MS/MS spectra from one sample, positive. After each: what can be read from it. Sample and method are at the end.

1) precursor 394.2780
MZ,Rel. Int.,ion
81.070,999,C6H9+
83.086,764,C6H11+
93.070,336,C7H9+
95.086,758,C7H11+
107.086,470,C8H11+
109.101,566,C8H13+
121.101,419,C9H13+
122.027,456,C3H8NO2S+
123.117,316,C9H15+
135.117,273,C10H15+
149.132,317,C11H17+
253.195,444,
270.222,336,C19H28N+ loss of C4H12O2S
377.321,311,
Annotation: Ion formula probably C23H40NO2S+. (p = 0.52). Elutes at 721 s.
Chance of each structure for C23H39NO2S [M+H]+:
  S-geranylgeranyl-cysteine, CC(C)=CCCC(C)=CCCC(C)=CCCC(C)=CCSCC(N)C(=O)O, p=0.45
  not listed, p=0.55

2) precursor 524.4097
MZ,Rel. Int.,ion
81.070,18,C6H9+
83.086,41,C6H11+
93.070,17,C7H9+
95.086,16,C7H11+
106.065,61,C7H8N+
114.037,48,
114.055,119,C5H8NO2+
153.079,22,C8H11NO2+•
160.043,106,
164.144,18,C11H18N+
381.267,16,C25H35NO2+•
411.327,20,C28H43O2+ loss of C6H11NO
506.404,18,
524.411,999,C34H54NO3+ precursor
Annotation: Ion formula probably C34H54NO3+. (p = 0.53). Elutes at 776 s.

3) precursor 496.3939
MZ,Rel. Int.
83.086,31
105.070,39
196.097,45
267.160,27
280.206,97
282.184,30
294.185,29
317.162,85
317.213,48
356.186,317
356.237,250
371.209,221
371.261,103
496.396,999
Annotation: Low-mass fragments fit 105.070 C8H9+, 83.086 C6H11+. Elutes at 730 s.

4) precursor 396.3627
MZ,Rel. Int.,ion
81.070,265,C6H9+
83.086,736,C6H11+
95.086,187,C7H11+
105.070,154,C8H9+
109.101,151,C8H13+
125.133,349,C9H17+
159.117,214,C12H15+
185.132,136,C14H17+
213.164,164,C16H21+ loss of C12H25N
253.195,356,C19H25+ loss of C9H21N
255.211,135,C19H27+ loss of C9H19N
295.241,197,C22H31+ loss of C6H15N
379.337,383,C28H43+ loss of NH3
396.363,999,C28H46N+ precursor
Annotation: Ion formula probably C28H46N+. (p = 0.70). Elutes at 692 s.

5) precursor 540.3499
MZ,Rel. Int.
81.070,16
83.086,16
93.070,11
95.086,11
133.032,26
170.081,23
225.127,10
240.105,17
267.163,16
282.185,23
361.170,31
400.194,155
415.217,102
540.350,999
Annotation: Tentative formulas, best first: C33H50NO3S+, score 0.63. If right, neutral C33H49NO3S, [M+H]+. If C33H50NO3S+: assigned ions: 400.194 C23H30NO3S+, 282.185 C19H24NO+, 240.105 C12H18NO2S+, 225.127 C16H17O+, 170.081 C8H12NO3+, 133.032 C5H9O2S+, 95.086 C7H11+, 93.070 C7H9+, 83.086 C6H11+, 81.070 C6H9+. Elutes at 763 s.

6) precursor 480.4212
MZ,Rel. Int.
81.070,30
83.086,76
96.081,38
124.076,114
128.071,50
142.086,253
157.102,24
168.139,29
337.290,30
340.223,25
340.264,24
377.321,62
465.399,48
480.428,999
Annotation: Low-mass fragments fit 168.139 C10H18NO+, 157.102 C12H13+, 142.086 C7H12NO2+, 128.071 C6H10NO2+, 124.076 C7H10NO+, 96.081 C6H10N+, 83.086 C6H11+, 81.070 C6H9+. Elutes at 694 s.

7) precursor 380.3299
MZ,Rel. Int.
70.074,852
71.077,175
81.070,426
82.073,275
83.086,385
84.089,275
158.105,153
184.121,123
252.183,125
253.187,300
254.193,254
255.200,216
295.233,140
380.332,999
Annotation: Low-mass fragments fit 83.086 C6H11+, 81.070 C6H9+. Elutes at 692 s.

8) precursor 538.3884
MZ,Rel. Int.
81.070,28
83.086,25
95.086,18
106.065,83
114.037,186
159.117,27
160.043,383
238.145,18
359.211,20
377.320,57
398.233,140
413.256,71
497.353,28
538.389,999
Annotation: Low-mass fragments fit 159.117 C12H15+, 106.065 C7H8N+, 83.086 C6H11+, 81.070 C6H9+. Elutes at 757 s.

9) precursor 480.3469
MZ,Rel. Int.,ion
104.107,11,C5H14NO+
134.096,14,C9H12N+
168.102,9,C9H14NO2+
180.102,24,C10H14NO2+
208.097,11,C11H14NO3+
267.160,15,
282.185,28,C19H24NO+ loss of C12H22O2
286.146,8,
294.186,7,
301.167,53,C18H23NO3+•
312.193,7,
340.191,195,C21H26NO3+ loss of C10H20
355.214,155,C22H29NO3+•
480.347,999,C31H46NO3+ precursor
Annotation: Ion formula probably C31H46NO3+. (p = 0.53). Elutes at 730 s.

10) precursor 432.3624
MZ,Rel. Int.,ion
81.070,56,C6H9+
83.086,163,C6H11+
107.085,74,C8H11+
109.101,56,C8H13+
125.132,55,C9H17+
131.086,59,C10H11+
183.117,72,C14H15+
209.132,64,C16H17+
263.179,98,C20H23+ loss of C11H23N
277.194,129,C21H25+ loss of C10H21N
278.202,329,C21H26+•
279.210,73,C21H27+ loss of C10H19N
403.336,999,C30H43+ loss of CH3N
432.362,138,C31H46N+ precursor
Annotation: Ion formula probably C31H46N+. This ion alone may not settle the call. (p = 0.70). Elutes at 716 s.

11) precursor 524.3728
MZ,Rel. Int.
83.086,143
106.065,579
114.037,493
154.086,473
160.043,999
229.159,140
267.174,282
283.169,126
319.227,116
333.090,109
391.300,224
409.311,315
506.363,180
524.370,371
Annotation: Tentative formulas, best first: C25H54N3O6S+, score 0.09. Neutral losses: H2O to 506.363. Low-mass fragments fit 154.086 C8H12NO2+, 106.065 C7H8N+, 83.086 C6H11+. Elutes at 742 s.

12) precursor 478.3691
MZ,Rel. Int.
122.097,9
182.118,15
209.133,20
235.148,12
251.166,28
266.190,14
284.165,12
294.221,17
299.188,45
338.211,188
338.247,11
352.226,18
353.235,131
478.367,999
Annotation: Tentative formulas, best first: C32H48NO2+, score 0.72. If C32H48NO2+: fragments: 352.226 C23H30NO2+, 338.247 C23H32NO+, 338.211 C22H28NO2+, 294.221 C21H28N+, 284.165 C18H22NO2+, 266.190 C19H24N+, 235.148 C18H19+, 209.133 C16H17+, 182.118 C10H16NO2+, 122.097 C8H12N+. Elutes at 694 s.

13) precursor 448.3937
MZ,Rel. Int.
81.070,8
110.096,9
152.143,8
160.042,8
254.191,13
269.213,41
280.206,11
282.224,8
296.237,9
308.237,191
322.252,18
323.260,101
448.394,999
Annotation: Tentative formulas, best first: C32H50N+, score 0.89. If C32H50N+: main product ions: 322.252 C23H32N+, 308.237 C22H30N+, 296.237 C21H30N+, 280.206 C20H26N+, 254.191 C18H24N+, 152.143 C10H18N+, 110.096 C7H12N+, 81.070 C6H9+. Elutes at 721 s.

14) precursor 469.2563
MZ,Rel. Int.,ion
106.065,19,
114.037,16,
160.043,26,
277.120,19,
307.166,438,C19H24NaO2+ loss of C7H14O4
367.188,58,C21H28NaO4+ loss of C5H10O2
409.235,999,C24H34NaO4+ loss of C2H4O2
469.256,604,C26H38NaO6+ precursor
Annotation: Tentatively CCC(C)C(=O)OC1CC(C)C=C2C=CC(C)C(CCC3CC(OC(C)=O)CC(=O)O3)C21 (C26H38O6, [M+Na]+). (p = 0.60). Elutes at 776 s.
Chance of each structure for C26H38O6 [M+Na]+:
  CCC(C)C(=O)OC1CC(C)C=C2C=CC(C)C(CCC3CC(OC(C)=O)CC(=O)O3)C21, p=0.60
  not listed, p=0.40

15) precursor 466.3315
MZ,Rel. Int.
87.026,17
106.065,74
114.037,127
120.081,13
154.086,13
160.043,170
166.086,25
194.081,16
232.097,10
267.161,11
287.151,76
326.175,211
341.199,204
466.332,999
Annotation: Low-mass fragments fit 154.086 C8H12NO2+, 120.081 C8H10N+, 106.065 C7H8N+. Elutes at 737 s.

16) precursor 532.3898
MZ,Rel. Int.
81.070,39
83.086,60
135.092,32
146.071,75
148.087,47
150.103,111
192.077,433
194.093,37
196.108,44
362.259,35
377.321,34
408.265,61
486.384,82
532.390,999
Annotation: Tentative formulas, best first: C34H50N3O2+, score 0.29. Neutral losses: CH2O2 to 486.384. Low-mass fragments fit 150.103 C8H12N3+, 148.087 C8H10N3+, 146.071 C8H8N3+, 135.092 C8H11N2+, 83.086 C6H11+, 81.070 C6H9+. Elutes at 708 s.

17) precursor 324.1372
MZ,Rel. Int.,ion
91.054,182,C7H7+
106.065,999,C7H8N+
114.037,179,C5H8NS+
128.053,402,C6H10NS+ loss of C9H12N2O3
134.060,142,C8H8NO+ loss of C7H14N2O2S
147.092,343,C9H11N2+ loss of C6H11NO3S
151.087,200,C8H11N2O+ loss of C7H11NO2S
160.043,482,C6H10NO2S+ loss of C9H12N2O
174.058,435,C7H12NO2S+ loss of C8H10N2O
175.087,404,C10H11N2O+ loss of C5H11NO2S
189.069,345,C7H13N2O2S+ loss of C8H9NO
279.116,213,C14H19N2O2S+ loss of CH3NO
307.110,589,C15H19N2O3S+ loss of NH3
324.137,737,C15H22N3O3S+ precursor
Annotation: Tentatively CC1(C)SC(CNC(=O)C(N)c2ccccc2)NC1C(=O)O or a related isomer (C15H21N3O3S, [M+H]+). (p = 0.53). Elutes at 736 s.
Chance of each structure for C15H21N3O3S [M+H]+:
  CC1(C)SC(CNC(=O)C(N)c2ccccc2)NC1C(=O)O, p=0.41
  not listed, p=0.59

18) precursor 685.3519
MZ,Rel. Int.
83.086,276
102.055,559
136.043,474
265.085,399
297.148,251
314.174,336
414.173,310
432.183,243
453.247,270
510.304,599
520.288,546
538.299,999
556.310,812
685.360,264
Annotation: Tentative formulas, best first: C37H53N2O8S+, score 0.15. Neutral losses: C5H7NO3 to 556.310. Low-mass fragments fit 102.055 C4H8NO2+, 83.086 C6H11+. Elutes at 733 s.

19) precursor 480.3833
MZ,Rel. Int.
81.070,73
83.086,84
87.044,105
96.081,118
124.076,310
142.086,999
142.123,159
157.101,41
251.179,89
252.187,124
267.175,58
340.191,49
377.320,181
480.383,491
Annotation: Tentative formulas, best first: C32H50NO2+, score 0.87. If C32H50NO2+: peaks explained: 377.320 C28H41+, 267.175 C19H23O+, 251.179 C19H23+, 157.101 C12H13+, 142.123 C8H16NO+, 142.086 C7H12NO2+, 124.076 C7H10NO+, 96.081 C6H10N+, 87.044 C4H7O2+, 83.086 C6H11+, 81.070 C6H9+. Elutes at 712 s.

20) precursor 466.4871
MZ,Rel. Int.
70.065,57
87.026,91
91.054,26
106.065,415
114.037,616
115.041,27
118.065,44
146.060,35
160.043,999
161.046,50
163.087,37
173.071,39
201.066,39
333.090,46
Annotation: Low-mass fragments fit 106.065 C7H8N+, 70.065 C4H8N+. Elutes at 700 s.

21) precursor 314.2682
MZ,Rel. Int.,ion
81.070,802,C6H9+
93.070,880,C7H9+
95.085,617,C7H11+
107.085,690,C8H11+
121.101,534,C9H13+ loss of C9H23NO3
149.096,399,C10H13O+ loss of C8H23NO2
226.082,882,
241.105,999,
261.222,353,C18H29O+ loss of 2 H2O + NH3
269.100,977,
269.136,634,
279.231,538,C18H31O2+ loss of H2O + NH3
296.063,399,
296.331,863,
Annotation: Ion formula probably C18H36NO3+. This ion alone may not settle the call. (p = 0.77). Elutes at 738 s.

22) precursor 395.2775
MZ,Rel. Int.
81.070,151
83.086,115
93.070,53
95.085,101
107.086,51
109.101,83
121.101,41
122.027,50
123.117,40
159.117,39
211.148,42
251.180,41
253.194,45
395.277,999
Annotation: Low-mass fragments fit 159.117 C12H15+, 123.117 C9H15+, 121.101 C9H13+, 109.101 C8H13+, 107.086 C8H11+, 95.085 C7H11+, 93.070 C7H9+, 83.086 C6H11+, 81.070 C6H9+. Elutes at 720 s.

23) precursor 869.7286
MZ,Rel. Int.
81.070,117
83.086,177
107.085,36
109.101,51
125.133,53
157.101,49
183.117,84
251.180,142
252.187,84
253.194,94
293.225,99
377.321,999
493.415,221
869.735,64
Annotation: Low-mass fragments fit 125.133 C9H17+, 109.101 C8H13+, 83.086 C6H11+, 81.070 C6H9+. Elutes at 753 s.

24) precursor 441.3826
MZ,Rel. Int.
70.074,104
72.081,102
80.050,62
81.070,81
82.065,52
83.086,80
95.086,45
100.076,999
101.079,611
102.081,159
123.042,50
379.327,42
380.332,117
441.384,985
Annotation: Low-mass fragments fit 100.076 C5H10NO+, 83.086 C6H11+, 82.065 C5H8N+, 81.070 C6H9+, 80.050 C5H6N+, 72.081 C4H10N+. Elutes at 695 s.

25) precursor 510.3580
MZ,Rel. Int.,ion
81.070,40,
83.086,45,C6H11+
93.070,40,
95.086,34,
107.086,50,C8H11+
142.078,28,
149.133,42,C11H17+
157.101,427,C12H13+
159.117,332,C12H15+
171.117,77,C13H15+
197.132,32,
253.195,36,
377.321,999,C28H41+ loss of C4H7NO4
447.346,32,
Annotation: Ion formula probably C32H48NO4+. (p = 0.88). Elutes at 723 s.

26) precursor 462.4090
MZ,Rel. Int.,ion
166.159,13,C11H20N+
209.133,6,
235.149,7,
268.206,16,C19H26N+ loss of C14H26
282.221,6,
283.229,40,C20H29N+•
296.236,5,
309.244,5,
310.251,9,
322.253,213,C23H32N+ loss of C10H20
336.268,24,C24H34N+ loss of C9H18
337.276,112,C24H35N+•
447.392,6,
462.409,999,C33H52N+ precursor
Annotation: Ion formula probably C33H52N+. (p = 0.60). Elutes at 730 s.

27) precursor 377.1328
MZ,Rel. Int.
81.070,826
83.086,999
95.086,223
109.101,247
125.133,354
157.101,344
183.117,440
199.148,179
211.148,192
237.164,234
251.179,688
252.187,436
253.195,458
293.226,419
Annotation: Tentative formulas, best first: C21H26ClO2S+, score 0.28. Low-mass fragments fit 157.101 C12H13+, 125.133 C9H17+, 109.101 C8H13+, 95.086 C7H11+, 83.086 C6H11+, 81.070 C6H9+. Elutes at 727 s.

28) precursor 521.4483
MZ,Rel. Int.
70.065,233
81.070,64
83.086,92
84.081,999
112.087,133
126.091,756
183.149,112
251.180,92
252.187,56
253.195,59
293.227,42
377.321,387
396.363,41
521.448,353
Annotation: Tentative formulas, best first: C35H57N2O+, score 0.13. Low-mass fragments fit 126.091 C7H12NO+, 112.087 C5H10N3+, 84.081 C5H10N+, 83.086 C6H11+, 81.070 C6H9+, 70.065 C4H8N+. Possible markers: 84.081 (lysine or pipecolate immonium), 70.065 (proline immonium). Elutes at 696 s.

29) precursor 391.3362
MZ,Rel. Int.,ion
81.070,196,C6H9+
83.086,999,C6H11+
95.086,49,C7H11+
97.101,67,C7H13+
109.101,34,
121.101,37,
123.117,39,
139.148,87,C10H19+
149.023,106,
157.101,35,
183.117,34,
211.148,48,C16H19+ loss of C13H24
251.179,31,
391.336,111,C29H43+ precursor
Annotation: Ion formula probably C29H43+. (p = 0.78). Elutes at 769 s.

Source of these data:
Organism: Ampelomyces
Instrument: Q Exactive
Preparation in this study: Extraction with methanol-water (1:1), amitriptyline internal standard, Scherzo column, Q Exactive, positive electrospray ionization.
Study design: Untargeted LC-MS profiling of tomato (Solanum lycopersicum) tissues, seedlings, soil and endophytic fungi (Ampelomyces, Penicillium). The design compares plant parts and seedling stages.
Material: fungal Mycelia
Extract: methanol-water (1:1)
Method: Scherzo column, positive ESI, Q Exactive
Time: 1 month
Project: Tomato Endophyte Positive Mode
Accession: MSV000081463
